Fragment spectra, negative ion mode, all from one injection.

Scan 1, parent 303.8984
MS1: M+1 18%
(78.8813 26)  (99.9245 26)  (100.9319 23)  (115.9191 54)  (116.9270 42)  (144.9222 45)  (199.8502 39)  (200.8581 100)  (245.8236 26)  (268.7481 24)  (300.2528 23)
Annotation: Reads as inorganic or metal-containing ion. Estimated probability 0.80. Retention time: 15.4 min. Energy setting: 21.5.

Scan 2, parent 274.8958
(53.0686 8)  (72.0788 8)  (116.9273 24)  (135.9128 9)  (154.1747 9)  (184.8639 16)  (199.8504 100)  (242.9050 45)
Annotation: Reads as inorganic or metal-containing ion. Estimated probability 0.80. Retention time: 15.4 min. Energy setting: 21.5.

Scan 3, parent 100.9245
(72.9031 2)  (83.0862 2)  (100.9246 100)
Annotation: Reads as inorganic or metal-containing ion. A better scan would help confirm this. Estimated probability 0.78. The spectrum may be mixed. Retention time: 15.4 min. Energy setting: 21.5.

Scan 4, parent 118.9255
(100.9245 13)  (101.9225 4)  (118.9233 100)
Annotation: Reads as inorganic or metal-containing ion. A better scan would help confirm this. Estimated probability 0.78. The spectrum may be mixed. Retention time: 15.4 min. Energy setting: 21.5.

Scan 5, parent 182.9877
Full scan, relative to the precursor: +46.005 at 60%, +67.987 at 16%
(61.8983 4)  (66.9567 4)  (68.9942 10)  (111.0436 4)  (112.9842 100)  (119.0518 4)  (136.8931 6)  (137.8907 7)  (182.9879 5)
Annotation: Reads as inorganic or metal-containing ion. Estimated probability 0.80. Retention time: 15.4 min. Energy setting: 21.5.

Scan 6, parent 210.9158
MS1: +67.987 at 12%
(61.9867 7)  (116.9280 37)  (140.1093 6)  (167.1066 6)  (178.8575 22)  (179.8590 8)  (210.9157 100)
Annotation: Reads as inorganic or metal-containing ion. Estimated probability 0.80. Retention time: 15.4 min. Energy setting: 21.5.

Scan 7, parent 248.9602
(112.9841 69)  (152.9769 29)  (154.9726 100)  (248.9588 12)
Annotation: Reads as inorganic or metal-containing ion. Estimated probability 0.80. Retention time: 15.4 min. Energy setting: 21.5.

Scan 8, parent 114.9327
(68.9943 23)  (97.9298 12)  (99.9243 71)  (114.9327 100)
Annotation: Reads as inorganic or metal-containing ion. A better scan would help confirm this. Estimated probability 0.78. Retention time: 15.4 min. Energy setting: 21.5.

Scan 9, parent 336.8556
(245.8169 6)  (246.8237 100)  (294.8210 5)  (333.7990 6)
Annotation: Reads as inorganic or metal-containing ion. Estimated probability 0.65. Retention time: 15.4 min. Energy setting: 21.5.

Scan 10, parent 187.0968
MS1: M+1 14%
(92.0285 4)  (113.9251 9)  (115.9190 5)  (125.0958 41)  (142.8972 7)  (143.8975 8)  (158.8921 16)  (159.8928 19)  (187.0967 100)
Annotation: Reads as inorganic or metal-containing ion. A better scan would help confirm this. Estimated probability 0.78. Retention time: 15.4 min. Energy setting: 21.5.

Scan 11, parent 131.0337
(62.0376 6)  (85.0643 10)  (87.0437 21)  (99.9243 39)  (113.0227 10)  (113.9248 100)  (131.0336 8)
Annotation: No confident formula. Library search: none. The spectrum may be mixed. Retention time: 15.5 min. Energy setting: 21.5.

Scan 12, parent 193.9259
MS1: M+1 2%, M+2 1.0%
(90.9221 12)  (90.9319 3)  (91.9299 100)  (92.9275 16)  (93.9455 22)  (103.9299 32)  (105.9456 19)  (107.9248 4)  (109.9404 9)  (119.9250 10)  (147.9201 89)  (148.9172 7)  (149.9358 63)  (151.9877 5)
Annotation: Reads as inorganic or metal-containing ion. Estimated probability 0.80. Retention time: 15.5 min. Energy setting: 21.5.

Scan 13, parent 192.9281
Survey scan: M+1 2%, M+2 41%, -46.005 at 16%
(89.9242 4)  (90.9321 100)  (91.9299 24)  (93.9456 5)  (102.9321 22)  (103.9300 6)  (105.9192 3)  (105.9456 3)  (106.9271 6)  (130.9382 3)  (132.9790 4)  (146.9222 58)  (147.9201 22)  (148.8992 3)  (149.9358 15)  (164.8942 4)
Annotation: Reads as inorganic or metal-containing ion. Estimated probability 0.80. Retention time: 15.5 min. Energy setting: 21.5.

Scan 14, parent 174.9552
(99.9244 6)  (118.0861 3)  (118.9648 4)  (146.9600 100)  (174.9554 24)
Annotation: Reads as inorganic or metal-containing ion. Estimated probability 0.80. Retention time: 15.5 min. Energy setting: 21.5.

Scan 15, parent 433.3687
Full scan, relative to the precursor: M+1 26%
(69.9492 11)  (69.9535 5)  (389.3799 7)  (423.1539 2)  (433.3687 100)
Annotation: C28H49O3-; most likely C28H50O3 as [M-H]-. No structure assigned. Retention time: 15.5 min. Energy setting: 21.5.

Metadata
Species: Solanum lycopersicum
MS platform: Thermo Q Exactive Plus Orbitrap
Study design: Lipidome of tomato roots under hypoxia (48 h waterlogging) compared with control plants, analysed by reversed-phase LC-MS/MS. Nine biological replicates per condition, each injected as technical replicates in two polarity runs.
Sample metadata: extract: isopropanol/chloroform/methanol lipid extraction; method: C30 reversed phase, negative mode; material: roots; strain: Moneymaker; treatment: control (no waterlogging)
Title: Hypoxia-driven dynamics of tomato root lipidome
